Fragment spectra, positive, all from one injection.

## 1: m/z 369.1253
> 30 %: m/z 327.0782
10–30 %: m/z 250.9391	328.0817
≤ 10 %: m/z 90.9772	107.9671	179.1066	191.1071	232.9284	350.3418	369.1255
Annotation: Likely 2-Isopropylphenyl diphenyl phosphate, CC(C)c1ccccc1OP(=O)(Oc1ccccc1)Oc1ccccc1 or a close isomer (C21H21O4P, [M+H]+). Confidence 0.72. It comes off at 4.3 min.
Possible structures for C21H21O4P [M+H]+ (probability): 26% 2-Isopropylphenyl diphenyl phosphate, CC(C)c1ccccc1OP(=O)(Oc1ccccc1)Oc1ccccc1 | 9% diphenyl (4-propan-2-ylphenyl) phosphate, CC(C)c1ccc(OP(=O)(Oc2ccccc2)Oc2ccccc2)cc1 | 65% other

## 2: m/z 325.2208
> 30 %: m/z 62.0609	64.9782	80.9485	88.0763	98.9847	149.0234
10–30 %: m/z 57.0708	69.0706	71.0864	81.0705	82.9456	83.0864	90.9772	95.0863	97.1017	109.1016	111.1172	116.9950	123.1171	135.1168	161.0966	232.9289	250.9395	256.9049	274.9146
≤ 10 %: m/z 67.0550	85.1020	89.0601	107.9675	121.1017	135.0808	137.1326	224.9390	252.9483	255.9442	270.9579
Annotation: Best ion formula, uncertain: C15H33O7+. The call may need more than this one scan. Much of the strong signal is not assigned to this ion. It comes off at 4.3 min.

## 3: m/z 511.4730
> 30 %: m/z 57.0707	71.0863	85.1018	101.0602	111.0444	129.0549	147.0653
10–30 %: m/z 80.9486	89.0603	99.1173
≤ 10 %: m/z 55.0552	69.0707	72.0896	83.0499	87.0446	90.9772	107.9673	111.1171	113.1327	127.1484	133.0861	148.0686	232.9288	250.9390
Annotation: Ion formula C32H63O4+; adduct and structure open. Class: Fatty Acyls. This scan alone may not settle the call. Confidence 0.96. It comes off at 4.3 min.

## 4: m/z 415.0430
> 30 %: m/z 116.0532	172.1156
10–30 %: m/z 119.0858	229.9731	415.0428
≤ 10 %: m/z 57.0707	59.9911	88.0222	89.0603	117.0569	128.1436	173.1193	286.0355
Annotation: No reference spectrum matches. No formula scored well. By mass alone: 128.1436 C8H18N+, 119.0858 C9H11+, 57.0707 C4H9+. It comes off at 4.3 min.

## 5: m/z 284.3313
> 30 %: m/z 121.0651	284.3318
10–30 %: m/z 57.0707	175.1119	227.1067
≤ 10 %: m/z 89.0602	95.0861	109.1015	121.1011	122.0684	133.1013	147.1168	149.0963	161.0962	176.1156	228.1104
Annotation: Best ion formula, uncertain: C19H42N+. The call may need more than this one scan. Much of the strong signal is not assigned to this ion. It comes off at 4.3 min.

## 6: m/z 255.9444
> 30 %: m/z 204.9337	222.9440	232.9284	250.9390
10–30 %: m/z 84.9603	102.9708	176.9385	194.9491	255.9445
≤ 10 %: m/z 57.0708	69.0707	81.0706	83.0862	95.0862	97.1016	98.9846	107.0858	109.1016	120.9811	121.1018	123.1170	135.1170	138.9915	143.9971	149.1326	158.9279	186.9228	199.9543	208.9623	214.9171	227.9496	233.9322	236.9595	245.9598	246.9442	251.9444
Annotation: Likely inorganic or metal-containing ion. Confidence 0.80. It comes off at 4.3 min.

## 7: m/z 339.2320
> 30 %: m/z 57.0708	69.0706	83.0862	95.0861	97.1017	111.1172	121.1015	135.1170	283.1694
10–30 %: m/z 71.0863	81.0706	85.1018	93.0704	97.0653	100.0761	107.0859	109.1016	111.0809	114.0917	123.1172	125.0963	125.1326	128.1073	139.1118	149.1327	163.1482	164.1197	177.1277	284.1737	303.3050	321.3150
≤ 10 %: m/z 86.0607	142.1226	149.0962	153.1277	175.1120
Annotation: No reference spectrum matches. No formula scored well. Losses from the precursor: C4H8 to 283.1694. By mass alone: 135.1170 C10H15+, 121.1015 C9H13+, 111.1172 C8H15+, 97.1017 C7H13+, 95.0861 C7H11+, 83.0862 C6H11+, 69.0706 C5H9+, 57.0708 C4H9+. It comes off at 4.3 min.

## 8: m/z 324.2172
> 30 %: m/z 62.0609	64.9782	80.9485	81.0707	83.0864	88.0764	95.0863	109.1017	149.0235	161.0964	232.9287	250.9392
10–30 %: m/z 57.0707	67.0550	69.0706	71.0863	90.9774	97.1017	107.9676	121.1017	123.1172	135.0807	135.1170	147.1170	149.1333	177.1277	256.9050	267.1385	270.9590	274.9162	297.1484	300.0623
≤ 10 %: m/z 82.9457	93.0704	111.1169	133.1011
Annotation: Best ion formula, uncertain: C18H30NO4+. This scan alone may not settle the call. Confidence 0.69. It comes off at 4.3 min.

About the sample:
Sample origin: Mus musculus
MS platform: Q Exactive Plus
This injection: strain: Neuro-2a; material: cells; treatment: imidacloprid
Data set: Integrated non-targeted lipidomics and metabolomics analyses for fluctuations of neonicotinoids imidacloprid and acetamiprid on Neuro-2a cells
